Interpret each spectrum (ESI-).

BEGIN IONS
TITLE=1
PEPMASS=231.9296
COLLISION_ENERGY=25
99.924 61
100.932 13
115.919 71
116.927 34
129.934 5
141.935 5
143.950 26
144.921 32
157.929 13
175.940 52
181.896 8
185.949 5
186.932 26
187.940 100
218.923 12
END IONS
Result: Likely inorganic or metal-containing ion. Estimated probability 0.80. RT 7.9 min.

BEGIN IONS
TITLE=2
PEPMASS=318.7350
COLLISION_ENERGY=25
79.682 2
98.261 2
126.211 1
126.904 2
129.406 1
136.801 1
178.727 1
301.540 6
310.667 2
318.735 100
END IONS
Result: Likely inorganic or metal-containing ion. This scan alone may not settle the call. Estimated probability 0.78. RT 7.9 min.

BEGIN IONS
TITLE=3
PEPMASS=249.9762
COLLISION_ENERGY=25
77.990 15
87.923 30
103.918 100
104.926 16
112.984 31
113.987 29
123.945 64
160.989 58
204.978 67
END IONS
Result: Likely inorganic or metal-containing ion. Estimated probability 0.80. RT 7.9 min.

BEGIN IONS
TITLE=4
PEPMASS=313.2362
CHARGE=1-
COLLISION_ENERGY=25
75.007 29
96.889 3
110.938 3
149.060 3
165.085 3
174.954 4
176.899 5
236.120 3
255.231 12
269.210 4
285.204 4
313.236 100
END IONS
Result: Ion C18H33O4-, likely [M-H]- of C18H34O4; structure open. RT 8.0 min.

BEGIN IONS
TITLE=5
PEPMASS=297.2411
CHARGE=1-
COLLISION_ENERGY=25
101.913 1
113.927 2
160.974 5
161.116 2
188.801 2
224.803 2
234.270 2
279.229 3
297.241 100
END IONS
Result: The ion is C18H33O3-. This scan alone may not settle the call. RT 8.0 min.

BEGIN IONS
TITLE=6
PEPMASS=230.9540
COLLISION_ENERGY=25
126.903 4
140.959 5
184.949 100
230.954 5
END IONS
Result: Likely inorganic or metal-containing ion. Estimated probability 0.80. RT 8.0 min.

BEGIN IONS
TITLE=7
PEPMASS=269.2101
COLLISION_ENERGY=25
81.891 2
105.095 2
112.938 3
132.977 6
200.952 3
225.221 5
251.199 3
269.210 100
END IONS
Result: The ion is C16H29O3-. This scan alone may not settle the call. RT 8.0 min.

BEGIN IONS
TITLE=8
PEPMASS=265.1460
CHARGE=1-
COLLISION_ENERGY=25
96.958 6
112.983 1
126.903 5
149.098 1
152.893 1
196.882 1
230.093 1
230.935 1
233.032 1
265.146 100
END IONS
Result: Likely inorganic or metal-containing ion. Estimated probability 0.80. RT 8.1 min.

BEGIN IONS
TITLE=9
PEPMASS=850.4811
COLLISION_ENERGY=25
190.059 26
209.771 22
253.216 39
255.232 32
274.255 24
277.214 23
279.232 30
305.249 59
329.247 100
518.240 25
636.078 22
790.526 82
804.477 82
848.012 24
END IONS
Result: Tentative composition C43H72F3NO10P-. This ion alone may not settle the call. RT 8.1 min.

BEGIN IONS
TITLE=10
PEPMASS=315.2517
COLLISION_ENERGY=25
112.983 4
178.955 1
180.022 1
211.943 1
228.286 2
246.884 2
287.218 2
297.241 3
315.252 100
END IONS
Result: The ion is C18H35O4-. This scan alone may not settle the call. RT 8.1 min.

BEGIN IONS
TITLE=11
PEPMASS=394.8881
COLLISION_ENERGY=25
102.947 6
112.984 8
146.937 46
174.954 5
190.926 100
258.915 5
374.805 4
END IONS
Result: Likely inorganic or metal-containing ion. Estimated probability 0.80. RT 8.1 min.

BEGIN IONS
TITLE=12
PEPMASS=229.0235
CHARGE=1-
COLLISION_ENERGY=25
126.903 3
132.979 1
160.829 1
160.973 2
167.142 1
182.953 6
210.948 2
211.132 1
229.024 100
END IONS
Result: Likely inorganic or metal-containing ion. Estimated probability 0.80. RT 8.1 min.

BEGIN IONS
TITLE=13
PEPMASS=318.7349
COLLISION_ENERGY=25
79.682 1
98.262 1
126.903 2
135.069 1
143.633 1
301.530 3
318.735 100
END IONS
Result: Likely inorganic or metal-containing ion. This scan alone may not settle the call. Estimated probability 0.78. RT 8.1 min.

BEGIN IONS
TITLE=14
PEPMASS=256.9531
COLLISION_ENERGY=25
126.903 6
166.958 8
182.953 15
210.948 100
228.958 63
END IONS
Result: Likely inorganic or metal-containing ion. Estimated probability 0.80. RT 8.2 min.

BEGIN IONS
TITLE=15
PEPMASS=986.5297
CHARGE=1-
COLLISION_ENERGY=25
112.984 100 C2H2NaO4-
180.971 8
END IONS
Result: Tentative composition C51H82NNaO14P-. This ion alone may not settle the call. Estimated probability 0.56. RT 8.2 min.

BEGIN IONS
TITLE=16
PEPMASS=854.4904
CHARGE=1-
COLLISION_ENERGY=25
96.959 10
196.037 8
279.231 59 C18H31O2-
283.241 37 C21H31-
303.231 27 C20H31O2-
304.236 20
327.230 100 C22H31O2-
476.279 9
533.073 7
541.617 7
695.012 8
747.644 8
786.499 59
793.133 8
END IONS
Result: Likely the lipid PE 40:8 (C45H74NO8P, [M-H+HCOONa]-). This ion alone may not settle the call. Estimated probability 0.74. RT 8.2 min.

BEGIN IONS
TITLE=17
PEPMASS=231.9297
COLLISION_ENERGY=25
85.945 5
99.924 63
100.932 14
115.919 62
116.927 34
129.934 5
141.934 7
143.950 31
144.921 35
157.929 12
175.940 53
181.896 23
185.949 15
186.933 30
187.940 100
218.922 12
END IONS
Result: Likely inorganic or metal-containing ion. Estimated probability 0.80. RT 8.2 min.

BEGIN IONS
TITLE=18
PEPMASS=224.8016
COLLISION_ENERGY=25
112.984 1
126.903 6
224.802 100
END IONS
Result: Likely inorganic or metal-containing ion. This scan alone may not settle the call. Estimated probability 0.78. RT 8.2 min.

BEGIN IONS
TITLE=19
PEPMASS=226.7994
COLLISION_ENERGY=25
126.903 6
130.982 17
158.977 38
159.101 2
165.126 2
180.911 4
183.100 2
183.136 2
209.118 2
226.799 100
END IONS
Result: Likely inorganic or metal-containing ion. Estimated probability 0.80. RT 8.2 min.

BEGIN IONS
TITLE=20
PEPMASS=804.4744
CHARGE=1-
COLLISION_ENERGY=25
253.215 38 C16H29O2-
259.240 5 C19H31-
303.230 100 C20H31O2-
450.260 8
736.487 44 C41H71NO8P- (loss of CHNaO2)
804.479 7 C42H72NNaO10P- precursor
END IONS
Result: A weak lead: PE 36:5, C41H72NO8P, [M-H+HCOONa]-. This ion alone may not settle the call. Estimated probability 0.61. RT 8.3 min.

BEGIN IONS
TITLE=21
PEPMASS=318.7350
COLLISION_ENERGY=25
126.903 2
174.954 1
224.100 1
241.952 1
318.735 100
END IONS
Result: Likely inorganic or metal-containing ion. Estimated probability 0.65. RT 8.3 min.

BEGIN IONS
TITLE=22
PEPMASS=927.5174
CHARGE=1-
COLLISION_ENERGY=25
152.994 5
241.011 13
255.232 13 C16H31O2-
305.246 16 C20H33O2-
391.221 12
553.273 9
859.530 100 C45H80O13P- (loss of CHNaO2)
END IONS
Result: Likely the lipid PI 36:3 (C45H81O13P, [M-H+HCOONa]-). This ion alone may not settle the call. Estimated probability 0.90. RT 8.3 min.

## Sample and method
Organism or sample type: Mus musculus
MS platform: Thermo Q Exactive Plus Orbitrap
Study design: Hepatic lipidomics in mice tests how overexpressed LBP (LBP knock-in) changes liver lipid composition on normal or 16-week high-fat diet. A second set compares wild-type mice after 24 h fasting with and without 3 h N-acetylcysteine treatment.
Genotype: LBP overexpression knock-in (LBP KI/KI)
Time: 16 weeks
Method: negative mode, reversed phase C18
Treatment: normal diet
Material: liver
Data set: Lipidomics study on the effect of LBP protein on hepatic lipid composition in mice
